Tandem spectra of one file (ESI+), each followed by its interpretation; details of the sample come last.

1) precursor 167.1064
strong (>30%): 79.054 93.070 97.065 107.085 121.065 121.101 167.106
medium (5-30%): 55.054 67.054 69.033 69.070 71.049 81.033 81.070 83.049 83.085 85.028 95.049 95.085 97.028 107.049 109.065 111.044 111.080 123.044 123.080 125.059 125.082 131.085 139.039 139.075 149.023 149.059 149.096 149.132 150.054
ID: Precursor loses H2O to 149.096, C3H6 to 125.059, C2H6O to 121.065, C2H4O2 to 107.085. Small ions: 121.065 C8H9O+, 107.085 C8H11+, 97.065 C6H9O+, 93.070 C7H9+, 79.054 C6H7+. No formula scored well. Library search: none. RT = 0.1 min

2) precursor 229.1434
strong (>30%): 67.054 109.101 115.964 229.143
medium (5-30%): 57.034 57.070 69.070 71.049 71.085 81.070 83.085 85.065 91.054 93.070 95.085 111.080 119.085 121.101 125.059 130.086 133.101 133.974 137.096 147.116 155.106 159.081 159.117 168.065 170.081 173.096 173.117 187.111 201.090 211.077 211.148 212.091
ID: Precursor loses C6H10O4 to 83.085. Ion C12H21O4+, likely [M+H]+ of C12H20O4; structure open. Confidence 0.80. RT = 0.2 min

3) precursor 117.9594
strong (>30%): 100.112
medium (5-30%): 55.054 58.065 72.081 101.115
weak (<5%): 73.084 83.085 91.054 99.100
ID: No formula scored well. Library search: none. RT = 0.2 min

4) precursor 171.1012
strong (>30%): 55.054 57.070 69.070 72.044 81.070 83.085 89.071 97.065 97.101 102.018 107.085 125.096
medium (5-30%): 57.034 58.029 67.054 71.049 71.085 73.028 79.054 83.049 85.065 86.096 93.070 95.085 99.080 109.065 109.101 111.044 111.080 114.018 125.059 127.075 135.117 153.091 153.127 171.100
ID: Precursor loses CH2O2 to 125.096, C2H4O2 to 111.080, CH2O2 + H2O to 107.085, C2H2O3 to 97.101. Small ions: 97.101 C7H13+, 83.085 C6H11+, 81.070 C6H9+, 69.070 C5H9+, 55.054 C4H7+. No formula scored well. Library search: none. RT = 0.2 min

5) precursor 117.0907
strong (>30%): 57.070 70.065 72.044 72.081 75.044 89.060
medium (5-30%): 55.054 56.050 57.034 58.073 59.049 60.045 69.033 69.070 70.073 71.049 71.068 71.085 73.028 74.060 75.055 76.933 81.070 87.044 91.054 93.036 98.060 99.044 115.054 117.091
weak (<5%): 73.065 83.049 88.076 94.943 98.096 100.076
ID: Precursor loses C2H4 to 89.060, C3H6 to 75.044, C2H6O to 71.049, C2H4O2 to 57.070. Small ions: 89.060 C4H9O2+, 75.044 C3H7O2+, 72.081 C4H10N+, 72.044 C3H6NO+, 57.070 C4H9+. Commonly read as 89.060 (polyethylene glycol unit), though other structures fit. No formula scored well. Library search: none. RT = 0.1 min

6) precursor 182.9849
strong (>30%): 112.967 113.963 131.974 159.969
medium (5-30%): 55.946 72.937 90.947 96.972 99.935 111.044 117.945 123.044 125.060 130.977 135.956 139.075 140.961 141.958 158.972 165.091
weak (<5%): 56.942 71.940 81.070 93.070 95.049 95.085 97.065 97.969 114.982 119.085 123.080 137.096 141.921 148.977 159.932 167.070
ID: Likely inorganic or metal-containing ion. Confidence 0.65. RT = 0.2 min

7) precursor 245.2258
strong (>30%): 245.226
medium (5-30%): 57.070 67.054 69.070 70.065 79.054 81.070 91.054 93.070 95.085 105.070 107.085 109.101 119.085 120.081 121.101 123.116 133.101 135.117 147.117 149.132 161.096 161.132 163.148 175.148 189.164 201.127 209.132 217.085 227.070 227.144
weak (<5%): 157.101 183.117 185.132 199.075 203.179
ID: Precursor loses C3H6 to 203.179, C4H8 to 189.164. Small ions: 161.132 C12H17+, 147.117 C11H15+, 133.101 C10H13+, 119.085 C9H11+, 95.085 C7H11+. No formula scored well. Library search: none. RT = 0.2 min

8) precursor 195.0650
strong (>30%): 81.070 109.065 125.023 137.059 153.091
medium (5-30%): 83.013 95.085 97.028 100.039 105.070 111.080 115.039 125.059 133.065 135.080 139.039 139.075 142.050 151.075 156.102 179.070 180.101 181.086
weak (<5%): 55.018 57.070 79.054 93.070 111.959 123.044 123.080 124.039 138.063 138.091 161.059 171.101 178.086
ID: Precursor loses CO2 to 151.075, C3H2O3 to 109.065. Assigned ions: 139.039 C7H7O3+, 137.059 C8H9O2+, 125.059 C7H9O2+, 125.023 C6H5O3+, 109.065 C7H9O+, 81.070 C6H9+. Ion C10H11O4+, likely [M+H]+ of C10H10O4; structure open. Confidence 0.80. RT = 0.2 min

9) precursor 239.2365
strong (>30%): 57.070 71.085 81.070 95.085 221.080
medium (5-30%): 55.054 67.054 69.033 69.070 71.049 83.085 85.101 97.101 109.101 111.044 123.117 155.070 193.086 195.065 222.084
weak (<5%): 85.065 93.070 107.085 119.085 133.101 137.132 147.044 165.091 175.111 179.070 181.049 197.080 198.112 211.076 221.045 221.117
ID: Main product ions: 95.085 C7H11+, 85.101 C6H13+, 83.085 C6H11+, 81.070 C6H9+, 71.085 C5H11+, 57.070 C4H9+. Composition C16H31O+; not identified further. Class: Fatty Acyls. Confidence 1.00. RT = 0.1 min

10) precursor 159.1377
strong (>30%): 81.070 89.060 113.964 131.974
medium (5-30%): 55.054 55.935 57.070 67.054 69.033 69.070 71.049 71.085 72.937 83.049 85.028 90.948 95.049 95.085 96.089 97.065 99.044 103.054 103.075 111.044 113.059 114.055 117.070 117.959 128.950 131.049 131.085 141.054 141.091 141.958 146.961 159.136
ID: Precursor loses C4H8 to 103.075. Ion C9H19O2+, likely [M+H]+ of C9H18O2; structure open. RT = 0.2 min

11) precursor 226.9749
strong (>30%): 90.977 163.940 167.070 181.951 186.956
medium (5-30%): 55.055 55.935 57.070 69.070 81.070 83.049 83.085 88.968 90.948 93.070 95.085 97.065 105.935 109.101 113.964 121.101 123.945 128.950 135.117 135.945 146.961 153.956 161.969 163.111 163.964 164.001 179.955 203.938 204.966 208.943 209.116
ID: Likely inorganic or metal-containing ion. Confidence 0.80. RT = 0.2 min

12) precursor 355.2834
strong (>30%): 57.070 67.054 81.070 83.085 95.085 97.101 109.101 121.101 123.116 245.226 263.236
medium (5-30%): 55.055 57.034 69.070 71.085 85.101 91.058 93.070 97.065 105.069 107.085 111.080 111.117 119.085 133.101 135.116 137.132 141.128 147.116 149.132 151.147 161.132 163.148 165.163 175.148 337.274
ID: Precursor loses H2O to 337.274. Peaks explained: 245.226 C18H29+, 109.101 C8H13+, 95.085 C7H11+, 81.070 C6H9+. Ion C21H39O4+, likely [M+H]+ of C21H38O4; structure open. Confidence 0.97. RT = 0.1 min

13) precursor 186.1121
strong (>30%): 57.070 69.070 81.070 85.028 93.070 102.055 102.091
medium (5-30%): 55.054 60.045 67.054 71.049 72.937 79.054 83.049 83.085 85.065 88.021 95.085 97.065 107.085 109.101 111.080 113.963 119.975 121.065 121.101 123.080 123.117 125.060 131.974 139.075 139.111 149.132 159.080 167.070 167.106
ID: Precursor loses C2H5NO2 to 111.080, C5H7NO3 to 57.070. Ion C9H16NO3+, likely [M+H]+ of C9H15NO3; structure open. Confidence 0.78. RT = 0.1 min.
Possible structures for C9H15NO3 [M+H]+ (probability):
- CC(=O)CC(=O)NC(=O)CC(C)C (in silico) 0.07
- 2-methyl-N-(3-oxobutanoyl)butanamide, CCC(C)C(=O)NC(=O)CC(C)=O 0.06
- N-(3-oxobutanoyl)pentanamide, CCCCC(=O)NC(=O)CC(C)=O 0.04
- something else 0.83

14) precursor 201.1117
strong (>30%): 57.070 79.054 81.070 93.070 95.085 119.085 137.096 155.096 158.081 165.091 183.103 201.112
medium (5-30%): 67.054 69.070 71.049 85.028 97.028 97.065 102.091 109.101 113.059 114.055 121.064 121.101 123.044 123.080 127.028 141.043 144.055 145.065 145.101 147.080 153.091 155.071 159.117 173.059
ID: Precursor loses 2 H2O to 165.091, 3 H2O to 147.080, CH2O2 + H2O to 137.096, C5H8O4 to 69.070. Ion C10H17O4+, likely [M+H]+ of C10H16O4; structure open. Confidence 0.87. RT = 0.1 min

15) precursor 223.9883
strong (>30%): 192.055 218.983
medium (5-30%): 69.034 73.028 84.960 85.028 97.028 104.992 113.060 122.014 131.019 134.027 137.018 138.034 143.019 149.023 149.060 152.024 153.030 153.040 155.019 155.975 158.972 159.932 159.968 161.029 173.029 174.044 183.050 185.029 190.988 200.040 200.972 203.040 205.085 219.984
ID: Likely inorganic or metal-containing ion. This scan alone may not settle the call. Confidence 0.78. RT = 0.2 min

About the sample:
Sample origin: Alternaria
Acquired on: Q Exactive
Study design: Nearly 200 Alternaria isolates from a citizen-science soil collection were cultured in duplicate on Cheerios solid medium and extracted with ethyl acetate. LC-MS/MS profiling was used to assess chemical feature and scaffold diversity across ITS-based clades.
Time: 3 weeks
Material: fungal culture extract
Extract: ethyl acetate
Method: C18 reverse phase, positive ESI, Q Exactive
Title: Chemical and Genetic Fungal Diversity
Repository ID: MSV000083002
